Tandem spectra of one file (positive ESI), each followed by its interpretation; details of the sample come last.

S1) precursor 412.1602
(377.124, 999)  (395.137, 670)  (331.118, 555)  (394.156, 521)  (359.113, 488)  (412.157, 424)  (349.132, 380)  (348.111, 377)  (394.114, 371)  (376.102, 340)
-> Likely formula C19H22O9 ([M+NH4]+, ion C19H26NO9+). A better scan would help confirm this. Confidence 0.72. Retention 193 s.
Candidates for C19H22O9 [M+NH4]+, with the chance of each: Podolactone B, CC(O)(CO)C1OC(=O)C=C2C3(C)C4OC4C(O)C4(C)C(=O)OC(C43)C3OC231 (0.09); CC(O)(CO)C1OC(=O)C=C2C3(C)C(O)C4OC4C4(C)C(=O)OC(C34)C3OC231 (0.05); other (0.86)
Annotated peaks: 412.157 C19H26NO9+ (precursor); 377.124 C19H21O8+ loss of H2O + NH3; 359.113 C19H19O7+ loss of 2 H2O + NH3; 331.118 C18H19O6+ loss of CH7NO3

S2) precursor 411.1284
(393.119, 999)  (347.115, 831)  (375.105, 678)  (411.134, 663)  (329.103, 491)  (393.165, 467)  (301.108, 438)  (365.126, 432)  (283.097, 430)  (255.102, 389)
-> Mass differences fit H2O to 393.119. No formula scored well. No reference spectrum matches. Retention 194 s.

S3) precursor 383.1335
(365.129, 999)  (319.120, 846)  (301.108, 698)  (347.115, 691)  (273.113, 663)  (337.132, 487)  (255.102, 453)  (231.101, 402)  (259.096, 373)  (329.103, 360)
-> Mass differences fit 3 H2O to 329.103. No formula scored well. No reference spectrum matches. Retention 196 s.

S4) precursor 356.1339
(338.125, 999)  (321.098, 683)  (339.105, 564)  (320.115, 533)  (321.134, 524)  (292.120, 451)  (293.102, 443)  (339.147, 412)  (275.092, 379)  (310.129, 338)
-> Tentative composition C16H22NO8+. Confidence 0.53. Retention 194 s.
Annotated peaks: 338.125 C16H20NO7+ loss of H2O; 321.098 C16H17O7+ loss of H2O + NH3; 320.115 C16H18NO6+ loss of 2 H2O; 310.129 C15H20NO6+ loss of CH2O2; 293.102 C15H17O6+ loss of CH5NO2; 292.120 C15H18NO5+ loss of CH2O2 + H2O; 275.092 C15H15O5+ loss of CH7NO3

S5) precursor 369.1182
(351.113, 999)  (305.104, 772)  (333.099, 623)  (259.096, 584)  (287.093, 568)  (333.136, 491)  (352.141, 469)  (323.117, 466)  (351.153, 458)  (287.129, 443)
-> No formula scored well. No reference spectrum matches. Retention 192 s.

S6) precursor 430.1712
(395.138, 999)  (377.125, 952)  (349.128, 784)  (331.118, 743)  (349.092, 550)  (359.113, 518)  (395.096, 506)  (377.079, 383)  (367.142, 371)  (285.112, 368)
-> The ion is C19H28NO10+. Confidence 1.00. Retention 193 s.
Annotated peaks: 359.113 C19H19O7+ loss of H9NO3; 349.128 C18H21O7+ loss of CH7NO3; 349.092 C17H17O8+ loss of C2H11NO2; 331.118 C18H19O6+ loss of CH9NO4; 285.112 C17H17O4+

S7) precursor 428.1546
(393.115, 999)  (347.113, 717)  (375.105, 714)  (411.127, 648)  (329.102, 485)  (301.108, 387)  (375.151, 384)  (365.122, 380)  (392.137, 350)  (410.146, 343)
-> The ion is C19H26NO10+. Confidence 0.99. Retention 195 s.
Annotated peaks: 410.146 C19H24NO9+ loss of H2O; 365.122 C18H21O8+ loss of CH5NO2; 347.113 C18H19O7+ loss of CH7NO3; 329.102 C18H17O6+ loss of CH9NO4; 301.108 C17H17O5+

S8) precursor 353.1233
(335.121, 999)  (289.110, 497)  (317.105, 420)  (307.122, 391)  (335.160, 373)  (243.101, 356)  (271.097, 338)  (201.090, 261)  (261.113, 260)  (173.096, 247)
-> No formula scored well. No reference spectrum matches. Retention 193 s.

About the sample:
Source given for the study: environmental samples
Mass spectrometer: Q Exactive
Sample metadata: material: dissolved organic matter from seawater (PPL extract); method: C18 reverse phase, Q Exactive, positive ESI; setting: AMZ; latitude and longitude as deposited: 18.50 N, 108.50 W; extract: solid phase extraction (PPL), methanol
Dataset: Lab ETNP 2017 and 2018
Accession: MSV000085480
